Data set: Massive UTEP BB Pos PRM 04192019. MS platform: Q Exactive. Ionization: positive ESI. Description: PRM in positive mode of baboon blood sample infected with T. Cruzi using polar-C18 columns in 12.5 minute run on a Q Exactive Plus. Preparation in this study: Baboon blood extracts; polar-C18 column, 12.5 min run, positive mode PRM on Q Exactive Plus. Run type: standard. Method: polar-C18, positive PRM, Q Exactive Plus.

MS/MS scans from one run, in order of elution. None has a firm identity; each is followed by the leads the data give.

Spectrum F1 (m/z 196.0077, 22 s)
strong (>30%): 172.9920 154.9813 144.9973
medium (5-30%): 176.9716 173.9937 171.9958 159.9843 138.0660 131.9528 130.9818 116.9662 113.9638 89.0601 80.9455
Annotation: Reads as inorganic or metal-containing ion. Confidence 0.80.

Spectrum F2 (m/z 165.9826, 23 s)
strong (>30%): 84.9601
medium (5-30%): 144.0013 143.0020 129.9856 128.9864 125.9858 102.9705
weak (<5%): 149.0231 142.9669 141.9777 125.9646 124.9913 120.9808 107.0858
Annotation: Reads as inorganic or metal-containing ion. Confidence 0.80.

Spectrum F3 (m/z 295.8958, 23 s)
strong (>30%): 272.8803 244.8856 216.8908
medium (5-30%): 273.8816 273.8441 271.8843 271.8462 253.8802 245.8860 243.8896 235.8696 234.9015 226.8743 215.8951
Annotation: Reads as inorganic or metal-containing ion. Confidence 0.80.

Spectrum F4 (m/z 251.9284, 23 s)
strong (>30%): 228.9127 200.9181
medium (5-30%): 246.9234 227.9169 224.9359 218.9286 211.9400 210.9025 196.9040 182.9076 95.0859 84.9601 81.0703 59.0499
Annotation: Reads as inorganic or metal-containing ion. Confidence 0.80.

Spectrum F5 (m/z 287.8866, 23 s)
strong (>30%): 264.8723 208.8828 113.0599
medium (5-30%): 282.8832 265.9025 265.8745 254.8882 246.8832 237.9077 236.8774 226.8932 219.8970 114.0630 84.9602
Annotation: Reads as inorganic or metal-containing ion. Confidence 0.80.

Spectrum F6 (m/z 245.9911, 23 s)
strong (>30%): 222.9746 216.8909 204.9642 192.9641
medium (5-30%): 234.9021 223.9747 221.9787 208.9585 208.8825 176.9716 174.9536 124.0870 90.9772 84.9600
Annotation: Reads as inorganic or metal-containing ion. Confidence 0.80.

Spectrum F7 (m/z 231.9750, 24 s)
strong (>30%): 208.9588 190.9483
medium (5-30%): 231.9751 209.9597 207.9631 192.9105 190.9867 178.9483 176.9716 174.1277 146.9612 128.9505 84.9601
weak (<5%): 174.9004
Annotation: Reads as inorganic or metal-containing ion. Confidence 0.80.

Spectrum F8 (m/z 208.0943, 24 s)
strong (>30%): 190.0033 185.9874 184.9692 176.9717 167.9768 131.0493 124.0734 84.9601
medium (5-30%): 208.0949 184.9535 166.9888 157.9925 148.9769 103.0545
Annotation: Tentative composition C9H15NNaO3+. The call may need more than this one scan. Much of the strong signal is not assigned to this ion.

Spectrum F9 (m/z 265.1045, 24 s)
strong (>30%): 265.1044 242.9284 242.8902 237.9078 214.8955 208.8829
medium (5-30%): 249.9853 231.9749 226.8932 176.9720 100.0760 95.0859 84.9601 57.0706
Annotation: Small ions: 100.0760 C5H10NO+, 95.0859 C7H11+, 57.0706 C4H9+.

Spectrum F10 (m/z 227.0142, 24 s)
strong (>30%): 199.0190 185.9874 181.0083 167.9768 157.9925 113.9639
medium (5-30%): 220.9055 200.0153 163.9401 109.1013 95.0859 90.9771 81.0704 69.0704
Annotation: Mass differences fit CO to 199.0190, CH2O2 to 181.0083.

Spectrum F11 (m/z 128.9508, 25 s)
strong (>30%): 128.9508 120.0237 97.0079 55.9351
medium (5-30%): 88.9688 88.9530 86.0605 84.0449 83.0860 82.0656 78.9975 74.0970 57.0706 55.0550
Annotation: Tentative composition C2H3Cl2O2+. The call may need more than this one scan. Much of the strong signal is not assigned to this ion.

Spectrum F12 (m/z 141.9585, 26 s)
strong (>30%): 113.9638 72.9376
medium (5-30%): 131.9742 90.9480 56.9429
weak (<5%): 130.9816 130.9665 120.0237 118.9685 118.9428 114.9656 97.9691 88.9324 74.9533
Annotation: Reads as inorganic or metal-containing ion. Confidence 0.80.

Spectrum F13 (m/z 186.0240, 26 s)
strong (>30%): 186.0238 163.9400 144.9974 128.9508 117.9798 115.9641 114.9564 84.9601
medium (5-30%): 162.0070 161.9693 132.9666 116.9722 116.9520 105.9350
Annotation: Reads as inorganic or metal-containing ion. Confidence 0.80.

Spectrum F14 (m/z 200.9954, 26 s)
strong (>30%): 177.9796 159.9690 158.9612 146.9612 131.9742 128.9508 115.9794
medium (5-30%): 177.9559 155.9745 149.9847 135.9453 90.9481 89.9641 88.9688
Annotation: Reads as inorganic or metal-containing ion. Confidence 0.80.

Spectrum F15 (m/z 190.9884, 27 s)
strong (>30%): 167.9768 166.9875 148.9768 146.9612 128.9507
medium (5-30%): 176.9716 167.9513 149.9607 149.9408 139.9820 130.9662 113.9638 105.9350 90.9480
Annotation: Reads as inorganic or metal-containing ion. Confidence 0.80.

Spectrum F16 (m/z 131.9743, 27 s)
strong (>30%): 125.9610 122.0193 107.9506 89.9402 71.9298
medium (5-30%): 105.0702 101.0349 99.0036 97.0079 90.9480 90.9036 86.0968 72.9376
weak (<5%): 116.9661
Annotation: Reads as inorganic or metal-containing ion. Confidence 0.80.

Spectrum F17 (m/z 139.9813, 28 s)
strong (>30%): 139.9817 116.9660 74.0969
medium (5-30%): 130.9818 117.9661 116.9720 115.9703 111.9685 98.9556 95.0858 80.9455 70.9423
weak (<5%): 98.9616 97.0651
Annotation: Unknown.

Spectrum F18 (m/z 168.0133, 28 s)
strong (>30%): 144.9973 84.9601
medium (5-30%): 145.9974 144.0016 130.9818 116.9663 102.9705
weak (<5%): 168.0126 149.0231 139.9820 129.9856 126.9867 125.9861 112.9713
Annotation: Reads as inorganic or metal-containing ion. Confidence 0.80.

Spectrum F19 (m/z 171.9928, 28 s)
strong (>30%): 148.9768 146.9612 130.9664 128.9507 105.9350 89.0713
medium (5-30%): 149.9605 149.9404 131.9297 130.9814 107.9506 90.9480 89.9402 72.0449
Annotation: Likely iron adduct ion: FeC4H8N2O2+. Confidence 0.95.

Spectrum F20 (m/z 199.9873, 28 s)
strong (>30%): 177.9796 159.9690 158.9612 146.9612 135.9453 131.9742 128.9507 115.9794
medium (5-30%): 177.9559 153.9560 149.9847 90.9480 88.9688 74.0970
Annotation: Reads as inorganic or metal-containing ion. Confidence 0.80.

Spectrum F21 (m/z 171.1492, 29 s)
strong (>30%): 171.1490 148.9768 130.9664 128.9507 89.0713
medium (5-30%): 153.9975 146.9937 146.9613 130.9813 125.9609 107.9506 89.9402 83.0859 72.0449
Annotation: Tentative composition C9H19N2O+. Much of the strong signal is not assigned to this ion.

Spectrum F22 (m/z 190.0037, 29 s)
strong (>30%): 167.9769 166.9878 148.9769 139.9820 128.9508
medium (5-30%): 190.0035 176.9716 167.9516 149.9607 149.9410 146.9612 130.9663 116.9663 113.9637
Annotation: Reads as inorganic or metal-containing ion. Confidence 0.80.

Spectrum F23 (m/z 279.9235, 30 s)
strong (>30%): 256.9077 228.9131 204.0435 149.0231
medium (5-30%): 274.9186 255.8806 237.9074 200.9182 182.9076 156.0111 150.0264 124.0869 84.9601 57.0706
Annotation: Small ions: 57.0706 C4H9+.

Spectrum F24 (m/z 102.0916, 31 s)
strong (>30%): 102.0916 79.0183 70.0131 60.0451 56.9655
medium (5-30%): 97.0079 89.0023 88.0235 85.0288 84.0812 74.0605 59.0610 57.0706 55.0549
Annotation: Tentative composition C5H12NO+. Much of the strong signal is not assigned to this ion.

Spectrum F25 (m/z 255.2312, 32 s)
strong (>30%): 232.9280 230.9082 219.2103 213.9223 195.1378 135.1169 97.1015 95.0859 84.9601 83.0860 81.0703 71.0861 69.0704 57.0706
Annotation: Composition C16H31O2+; not identified further. Confidence 1.00.
Assigned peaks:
57.0706 = C4H9+ loss of C12H22O2
69.0704 = C5H9+ loss of C11H22O2
71.0861 = C5H11+ loss of C11H20O2
81.0703 = C6H9+ loss of C10H22O2
83.0860 = C6H11+ loss of C10H20O2
95.0859 = C7H11+ loss of C9H20O2
97.1015 = C7H13+ loss of C9H18O2
135.1169 = C10H15+ loss of C6H16O2
219.2103 = C16H27+ loss of 2 H2O

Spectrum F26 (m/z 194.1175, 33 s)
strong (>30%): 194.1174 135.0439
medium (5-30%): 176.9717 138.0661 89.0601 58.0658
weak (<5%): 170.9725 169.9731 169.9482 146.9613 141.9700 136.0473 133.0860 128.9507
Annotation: Ion C11H16NO2+, likely [M+H]+ of C11H15NO2; structure open. Confidence 0.82.
Assigned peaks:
58.0658 = C3H8N+ loss of C8H8O2
135.0439 = C8H7O2+ loss of C3H9N
194.1174 = C11H16NO2+ precursor

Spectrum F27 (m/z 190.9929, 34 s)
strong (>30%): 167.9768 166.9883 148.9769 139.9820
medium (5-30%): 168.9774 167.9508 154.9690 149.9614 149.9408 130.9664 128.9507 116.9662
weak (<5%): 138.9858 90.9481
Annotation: Reads as inorganic or metal-containing ion. Confidence 0.80.

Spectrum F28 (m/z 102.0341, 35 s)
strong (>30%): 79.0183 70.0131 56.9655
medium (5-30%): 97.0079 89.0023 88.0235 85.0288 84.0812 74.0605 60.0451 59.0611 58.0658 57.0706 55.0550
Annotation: No confident match or formula.

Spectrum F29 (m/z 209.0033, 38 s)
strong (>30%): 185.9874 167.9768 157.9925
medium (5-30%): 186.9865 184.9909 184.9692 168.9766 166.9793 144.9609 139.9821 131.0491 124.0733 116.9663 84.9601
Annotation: Reads as inorganic or metal-containing ion. Confidence 0.80.
